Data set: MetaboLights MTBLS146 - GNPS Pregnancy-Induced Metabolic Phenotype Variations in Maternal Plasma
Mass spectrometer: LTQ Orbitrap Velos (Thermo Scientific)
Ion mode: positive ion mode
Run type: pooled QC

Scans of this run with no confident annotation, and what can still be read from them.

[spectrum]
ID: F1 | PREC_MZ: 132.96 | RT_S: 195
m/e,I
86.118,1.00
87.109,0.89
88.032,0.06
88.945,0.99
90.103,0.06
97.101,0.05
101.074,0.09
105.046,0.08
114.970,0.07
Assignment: Reads as inorganic or metal-containing ion. A better scan would help confirm this. Confidence 0.78.

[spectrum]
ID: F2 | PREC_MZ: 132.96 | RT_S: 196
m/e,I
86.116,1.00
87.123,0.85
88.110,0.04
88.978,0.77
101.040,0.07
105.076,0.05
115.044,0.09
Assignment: Reads as inorganic or metal-containing ion. A better scan would help confirm this. Confidence 0.78.

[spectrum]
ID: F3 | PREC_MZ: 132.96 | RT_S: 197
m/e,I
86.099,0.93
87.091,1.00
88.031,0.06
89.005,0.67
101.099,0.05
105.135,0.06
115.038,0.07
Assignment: Reads as inorganic or metal-containing ion. A better scan would help confirm this. Confidence 0.78.

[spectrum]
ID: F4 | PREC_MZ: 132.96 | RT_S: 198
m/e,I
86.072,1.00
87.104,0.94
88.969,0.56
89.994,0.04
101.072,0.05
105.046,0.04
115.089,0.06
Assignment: Reads as inorganic or metal-containing ion. A better scan would help confirm this. Confidence 0.78.

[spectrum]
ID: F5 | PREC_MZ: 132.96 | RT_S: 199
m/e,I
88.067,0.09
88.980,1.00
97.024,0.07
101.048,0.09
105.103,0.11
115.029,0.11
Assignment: Reads as inorganic or metal-containing ion. A better scan would help confirm this. Confidence 0.78.

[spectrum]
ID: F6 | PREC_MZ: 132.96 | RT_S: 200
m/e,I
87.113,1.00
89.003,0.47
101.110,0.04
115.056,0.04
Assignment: Reads as inorganic or metal-containing ion. A better scan would help confirm this. Confidence 0.78.

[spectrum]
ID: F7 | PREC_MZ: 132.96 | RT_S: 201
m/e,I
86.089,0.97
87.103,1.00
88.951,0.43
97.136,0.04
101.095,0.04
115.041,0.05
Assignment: Reads as inorganic or metal-containing ion. A better scan would help confirm this. Confidence 0.78.

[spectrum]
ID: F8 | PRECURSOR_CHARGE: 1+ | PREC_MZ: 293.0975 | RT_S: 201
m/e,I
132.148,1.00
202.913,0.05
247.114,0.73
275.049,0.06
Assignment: Reads as metal adduct ion. A better scan would help confirm this. Confidence 0.80.

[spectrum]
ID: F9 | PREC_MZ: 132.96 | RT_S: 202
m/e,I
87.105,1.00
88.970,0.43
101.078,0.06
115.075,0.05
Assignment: Reads as inorganic or metal-containing ion. A better scan would help confirm this. Confidence 0.78.

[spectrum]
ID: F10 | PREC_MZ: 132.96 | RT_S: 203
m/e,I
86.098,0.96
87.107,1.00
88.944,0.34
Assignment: Reads as inorganic or metal-containing ion. A better scan would help confirm this. Confidence 0.78.

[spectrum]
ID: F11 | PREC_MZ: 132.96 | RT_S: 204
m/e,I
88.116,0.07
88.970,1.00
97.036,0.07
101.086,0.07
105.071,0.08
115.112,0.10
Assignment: Reads as inorganic or metal-containing ion. A better scan would help confirm this. Confidence 0.78.

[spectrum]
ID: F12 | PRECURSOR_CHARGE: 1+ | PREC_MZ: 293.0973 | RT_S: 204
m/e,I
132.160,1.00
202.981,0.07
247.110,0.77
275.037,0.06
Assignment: Reads as metal adduct ion. A better scan would help confirm this. Confidence 0.81.

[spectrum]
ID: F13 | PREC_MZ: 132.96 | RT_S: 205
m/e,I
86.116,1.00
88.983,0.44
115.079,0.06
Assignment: Reads as inorganic or metal-containing ion. A better scan would help confirm this. Confidence 0.78.

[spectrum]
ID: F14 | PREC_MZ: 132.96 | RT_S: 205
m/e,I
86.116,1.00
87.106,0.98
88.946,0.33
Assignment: Reads as inorganic or metal-containing ion. A better scan would help confirm this. Confidence 0.78.

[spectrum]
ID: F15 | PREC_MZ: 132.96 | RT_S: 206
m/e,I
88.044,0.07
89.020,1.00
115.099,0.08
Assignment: Reads as inorganic or metal-containing ion. A better scan would help confirm this. Confidence 0.78.

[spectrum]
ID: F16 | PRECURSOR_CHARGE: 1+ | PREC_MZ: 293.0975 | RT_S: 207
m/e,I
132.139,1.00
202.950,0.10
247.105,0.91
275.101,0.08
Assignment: Reads as metal adduct ion. A better scan would help confirm this. Confidence 0.79.

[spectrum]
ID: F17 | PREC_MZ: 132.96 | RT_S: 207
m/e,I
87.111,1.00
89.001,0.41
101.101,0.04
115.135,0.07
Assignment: Reads as inorganic or metal-containing ion. A better scan would help confirm this. Confidence 0.78.

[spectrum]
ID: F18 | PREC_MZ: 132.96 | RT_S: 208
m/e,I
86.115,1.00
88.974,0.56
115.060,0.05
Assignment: Reads as inorganic or metal-containing ion. A better scan would help confirm this. Confidence 0.78.

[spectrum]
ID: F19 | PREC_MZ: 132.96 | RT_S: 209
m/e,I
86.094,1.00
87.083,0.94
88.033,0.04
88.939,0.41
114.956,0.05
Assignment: Reads as inorganic or metal-containing ion. A better scan would help confirm this. Confidence 0.78.

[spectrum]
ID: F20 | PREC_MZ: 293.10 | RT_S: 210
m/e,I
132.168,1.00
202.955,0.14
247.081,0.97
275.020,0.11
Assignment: Reads as metal adduct ion. A better scan would help confirm this. Confidence 0.77.

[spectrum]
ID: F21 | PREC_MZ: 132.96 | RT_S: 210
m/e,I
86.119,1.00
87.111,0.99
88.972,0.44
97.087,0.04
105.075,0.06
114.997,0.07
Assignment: Reads as inorganic or metal-containing ion. A better scan would help confirm this. Confidence 0.78.

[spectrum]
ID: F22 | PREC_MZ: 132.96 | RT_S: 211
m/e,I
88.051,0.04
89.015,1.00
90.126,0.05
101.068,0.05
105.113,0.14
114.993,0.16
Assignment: Reads as inorganic or metal-containing ion. A better scan would help confirm this. Confidence 0.78.

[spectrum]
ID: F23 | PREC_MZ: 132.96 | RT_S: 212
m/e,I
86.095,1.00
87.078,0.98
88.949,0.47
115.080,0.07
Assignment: Reads as inorganic or metal-containing ion. A better scan would help confirm this. Confidence 0.78.

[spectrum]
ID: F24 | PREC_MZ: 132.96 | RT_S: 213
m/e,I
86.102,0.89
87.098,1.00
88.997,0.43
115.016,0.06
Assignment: Reads as inorganic or metal-containing ion. A better scan would help confirm this. Confidence 0.78.

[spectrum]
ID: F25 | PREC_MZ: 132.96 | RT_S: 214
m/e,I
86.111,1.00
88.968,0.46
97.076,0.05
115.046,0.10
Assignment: Reads as inorganic or metal-containing ion. A better scan would help confirm this. Confidence 0.78.

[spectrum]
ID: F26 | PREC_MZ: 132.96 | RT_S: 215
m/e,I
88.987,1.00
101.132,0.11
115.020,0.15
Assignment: Reads as inorganic or metal-containing ion. A better scan would help confirm this. Confidence 0.78.

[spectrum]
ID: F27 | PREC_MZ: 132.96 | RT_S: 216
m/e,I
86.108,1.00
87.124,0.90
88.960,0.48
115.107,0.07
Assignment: Reads as inorganic or metal-containing ion. A better scan would help confirm this. Confidence 0.78.

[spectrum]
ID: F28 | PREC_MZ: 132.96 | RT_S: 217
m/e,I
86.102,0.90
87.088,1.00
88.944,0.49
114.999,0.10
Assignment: Reads as inorganic or metal-containing ion. A better scan would help confirm this. Confidence 0.78.

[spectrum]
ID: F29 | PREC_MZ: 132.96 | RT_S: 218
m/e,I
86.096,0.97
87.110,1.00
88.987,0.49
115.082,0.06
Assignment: Reads as inorganic or metal-containing ion. A better scan would help confirm this. Confidence 0.78.
